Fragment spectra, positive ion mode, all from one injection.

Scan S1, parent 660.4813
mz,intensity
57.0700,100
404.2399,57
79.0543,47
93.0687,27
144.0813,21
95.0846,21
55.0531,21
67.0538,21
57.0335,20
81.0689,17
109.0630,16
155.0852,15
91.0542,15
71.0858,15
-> Fragments with one fitting formula: 155.0852 C12H11+, 95.0846 C7H11+, 93.0687 C7H9+, 91.0542 C7H7+, 81.0689 C6H9+, 79.0543 C6H7+, 71.0858 C5H11+, 67.0538 C5H7+, 57.0700 C4H9+, 57.0335 C3H5O+, 55.0531 C4H7+. RT 8.9 min.

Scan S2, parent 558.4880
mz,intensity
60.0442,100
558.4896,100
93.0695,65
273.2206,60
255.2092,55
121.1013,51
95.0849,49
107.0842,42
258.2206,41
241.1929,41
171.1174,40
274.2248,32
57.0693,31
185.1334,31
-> Tentative composition C36H64NO3+. (p = 0.82). RT 9.1 min.
Assigned peaks: 558.4896 C36H64NO3+ (precursor) | 273.2206 C19H29O+ | 258.2206 C18H28N+ | 255.2092 C19H27+ | 241.1929 C18H25+ | 121.1013 C9H13+ | 107.0842 C8H11+ | 95.0849 C7H11+ | 93.0695 C7H9+ | 60.0442 C2H6NO+ | 57.0693 C4H9+

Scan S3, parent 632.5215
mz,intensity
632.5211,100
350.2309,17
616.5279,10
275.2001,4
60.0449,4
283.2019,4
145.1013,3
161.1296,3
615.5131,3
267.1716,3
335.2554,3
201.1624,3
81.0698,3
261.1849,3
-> Fragments with one fitting formula: 145.1013 C11H13+, 81.0698 C6H9+, 60.0449 C2H6NO+. RT 9.2 min.

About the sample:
Species: Tunicata
Instrument: 6545 Q-TOF LC/MS
Preparation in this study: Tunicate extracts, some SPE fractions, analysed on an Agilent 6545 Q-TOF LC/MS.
Material: tunicate
Method: Agilent 6545 Q-TOF LC/MS
Project: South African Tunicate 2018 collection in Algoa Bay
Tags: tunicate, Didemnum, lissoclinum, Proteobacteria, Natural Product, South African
